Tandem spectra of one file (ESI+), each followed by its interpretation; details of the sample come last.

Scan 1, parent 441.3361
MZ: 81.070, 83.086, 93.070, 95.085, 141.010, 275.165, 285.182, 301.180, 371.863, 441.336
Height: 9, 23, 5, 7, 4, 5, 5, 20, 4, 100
ion: C6H9+, C6H11+, C7H9+, C7H11+, -, C17H23O3+, -, C19H25O3+, -, C29H45O3+ (precursor)
Tentative composition C29H45O3+. Another ion of the same compound would help confirm this. Retention time: 337 s.

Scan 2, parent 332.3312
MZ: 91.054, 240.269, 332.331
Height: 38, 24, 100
ion: C7H7+, C16H34N+ loss of C7H8, C23H42N+ (precursor)
Benzyl-dimethyl-tetradecylammonium, CCCCCCCCCCCCCC[N+](C)(C)Cc1ccccc1 or a close isomer (C23H42N, [M]+). Likely class: Benzene and substituted derivatives. Retention time: 338 s.
Ranked candidates for C23H42N [M]+: Benzyl-dimethyl-tetradecylammonium, CCCCCCCCCCCCCC[N+](C)(C)Cc1ccccc1 (0.97); something else (0.03)

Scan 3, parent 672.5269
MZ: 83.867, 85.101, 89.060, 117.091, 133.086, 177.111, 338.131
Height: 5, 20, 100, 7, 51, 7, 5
ion: -, C6H13+, C4H9O2+, C6H13O2+, C6H13O3+, C8H17O4+, -
C34H74NO11+; most likely C34H70O11 as [M+NH4]+. No structure assigned. Likely class: Organooxygen compounds. A better scan would help confirm this. Retention time: 340 s.
Ranked candidates for C34H70O11 [M+NH4]+: CCCCCCCCCCCCCCOCCOCCOCCOCCOCCOCCOCCOCCOCCOCCO (0.22); CCCCCCCCCCCCC(C)OCCOCCOCCOCCOCCOCCOCCOCCOCCOCCO (in silico) (0.04); something else (0.74)

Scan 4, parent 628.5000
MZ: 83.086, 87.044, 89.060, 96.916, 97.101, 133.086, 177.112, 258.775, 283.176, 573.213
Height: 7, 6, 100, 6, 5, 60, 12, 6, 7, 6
ion: C6H11+, C4H7O2+, C4H9O2+, -, C7H13+, C6H13O3+, C8H17O4+, -, C12H27O7+, -
[M+NH4]+ of C32H66O10; a weak lead is CCCCCCCCCCCCCCOCCOCCOCCOCCOCCOCCOCCOCCOCCO or something close to it. Likely class: Organooxygen compounds. Retention time: 341 s.
Ranked candidates for C32H66O10 [M+NH4]+: CCCCCCCCCCCCCCOCCOCCOCCOCCOCCOCCOCCOCCOCCO (0.64); something else (0.36)

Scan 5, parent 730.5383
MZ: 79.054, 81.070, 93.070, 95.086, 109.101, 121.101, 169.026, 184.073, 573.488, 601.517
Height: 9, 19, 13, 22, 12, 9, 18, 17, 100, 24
ion: C6H7+, C6H9+, C7H9+, C7H11+, C8H13+, C9H13+, C4H10O5P+, C5H15NO4P+, C37H65O4+, C39H69O4+
Tentative composition C40H77NO8P+. Retention time: 342 s.

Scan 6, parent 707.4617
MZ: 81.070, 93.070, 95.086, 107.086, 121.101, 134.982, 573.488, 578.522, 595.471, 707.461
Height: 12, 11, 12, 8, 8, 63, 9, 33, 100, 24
C38H69NaO8P+; most likely C38H69O8P as [M+Na]+. No structure assigned. Retention time: 345 s.

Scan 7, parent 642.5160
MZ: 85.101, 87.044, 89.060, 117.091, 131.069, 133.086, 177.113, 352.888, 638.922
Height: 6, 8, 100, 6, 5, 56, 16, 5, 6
ion: C6H13+, C4H7O2+, C4H9O2+, C6H13O2+, C6H11O3+, C6H13O3+, C8H17O4+, -, -
C33H72NO10+; most likely C33H68O10 as [M+NH4]+. No structure assigned. Retention time: 346 s.
Ranked candidates for C33H68O10 [M+NH4]+: CCCCCCCCCCCCCCCOCCOCCOCCOCCOCCOCCOCCOCCOCCO (0.46); CCCCCCCCCCCCCC(C)OCCOCCOCCOCCOCCOCCOCCOCCOCCO (in silico) (0.03); something else (0.51)

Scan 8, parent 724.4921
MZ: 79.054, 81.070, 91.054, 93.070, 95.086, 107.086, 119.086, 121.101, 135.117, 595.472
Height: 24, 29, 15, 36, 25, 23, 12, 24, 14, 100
ion: C6H7+, C6H9+, C7H7+, C7H9+, C7H11+, C8H11+, C9H11+, C9H13+, C10H15+, C39H63O4+
Tentative composition C40H71NO8P+. Retention time: 348 s.

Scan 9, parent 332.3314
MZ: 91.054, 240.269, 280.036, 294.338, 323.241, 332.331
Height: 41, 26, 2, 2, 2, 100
ion: C7H7+, C16H34N+ loss of C7H8, -, -, -, C23H42N+ (precursor)
[M]+ of C23H42N; a weak lead is Benzyl-dimethyl-tetradecylammonium, CCCCCCCCCCCCCC[N+](C)(C)Cc1ccccc1 or something close to it. Likely class: Benzene and substituted derivatives. Retention time: 349 s.
Ranked candidates: Benzyl-dimethyl-tetradecylammonium, CCCCCCCCCCCCCC[N+](C)(C)Cc1ccccc1 as [M]+ (0.63); Piptamine(antibiotic), CCCCCCCCCCCCCCCN(C)Cc1ccccc1 as [M+H]+ (0.05); N-benzylhexadecan-1-amine, CCCCCCCCCCCCCCCCNCc1ccccc1 as [M+H]+ (0.03); something else (0.29)

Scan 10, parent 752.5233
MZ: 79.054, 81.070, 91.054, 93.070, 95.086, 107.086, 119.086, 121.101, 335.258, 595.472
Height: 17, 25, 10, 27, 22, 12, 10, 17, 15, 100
ion: C6H7+, C6H9+, C7H7+, C7H9+, C7H11+, C8H11+, C9H11+, C9H13+, C21H35O3+, C39H63O4+
[M+NH4]+ of C42H71O8P; a weak lead is CCC=CCC=CCC=CCC=CCCCCC(=O)OC(COC(=O)CCCCCCCC=CCC=CCCCCCC)COP(=O)(O)OCC or something close to it. Retention time: 350 s.

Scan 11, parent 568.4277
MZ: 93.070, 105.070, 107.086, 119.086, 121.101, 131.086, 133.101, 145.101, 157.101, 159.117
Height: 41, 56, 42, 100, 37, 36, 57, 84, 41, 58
Low-mass fragments fit 159.117 C12H15+, 157.101 C12H13+, 145.101 C11H13+, 133.101 C10H13+, 131.086 C10H11+, 121.101 C9H13+, 119.086 C9H11+, 107.086 C8H11+, 105.070 C8H9+, 93.070 C7H9+. Formula candidates: C36H59NO2P+ (score 0.14, explains 100%). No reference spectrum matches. Retention time: 359 s.

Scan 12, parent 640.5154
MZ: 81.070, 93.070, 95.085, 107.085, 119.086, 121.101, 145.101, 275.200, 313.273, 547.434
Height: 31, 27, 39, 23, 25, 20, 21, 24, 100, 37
ion: C6H9+, C7H9+, C7H11+, C8H11+, C9H11+, C9H13+, C11H13+, C18H27O2+, C19H37O3+, C34H59O5+ loss of C3H11NO2
C37H70NO7+; most likely C37H66O7 as [M+NH4]+. No structure assigned. Retention time: 369 s.

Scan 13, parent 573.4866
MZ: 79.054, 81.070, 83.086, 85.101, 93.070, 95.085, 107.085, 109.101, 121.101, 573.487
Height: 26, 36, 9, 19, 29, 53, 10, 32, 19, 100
Low-mass fragments fit 121.101 C9H13+, 109.101 C8H13+, 107.085 C8H11+, 95.085 C7H11+, 93.070 C7H9+, 85.101 C6H13+, 83.086 C6H11+, 81.070 C6H9+, 79.054 C6H7+. Formula candidates: C37H65O4+ (score 0.44, explains 91%). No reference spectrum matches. Retention time: 372 s.

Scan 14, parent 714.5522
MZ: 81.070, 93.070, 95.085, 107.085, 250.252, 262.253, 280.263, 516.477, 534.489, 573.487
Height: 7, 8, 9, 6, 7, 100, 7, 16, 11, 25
ion: C6H9+, C7H9+, C7H11+, C8H11+, C17H32N+, C18H32N+, C18H34NO+, C34H62NO2+, C34H64NO3+, C37H65O4+
Tentatively the lipid HexCer 34:2;O3 (C40H75NO9, [M+H]+). Retention time: 375 s.

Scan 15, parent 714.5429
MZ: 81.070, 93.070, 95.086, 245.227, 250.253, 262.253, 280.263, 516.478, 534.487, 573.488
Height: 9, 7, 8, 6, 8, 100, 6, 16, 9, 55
ion: C6H9+, C7H9+, C7H11+, C18H29+, C17H32N+, C18H32N+, C18H34NO+, C34H62NO2+, C34H64NO3+, C37H65O4+
Tentative composition C40H77NO7P+. Another ion of the same compound would help confirm this. Retention time: 381 s.

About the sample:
Source: Cucumis melo
MS platform: Q Exactive
Study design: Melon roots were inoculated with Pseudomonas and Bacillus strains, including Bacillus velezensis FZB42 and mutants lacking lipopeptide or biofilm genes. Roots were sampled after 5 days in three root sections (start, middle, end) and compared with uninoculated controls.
Time: 5 days
Material: root, middle section
Treatment: Bacillus velezensis FZB42
Dataset: bacterized roots
Accession: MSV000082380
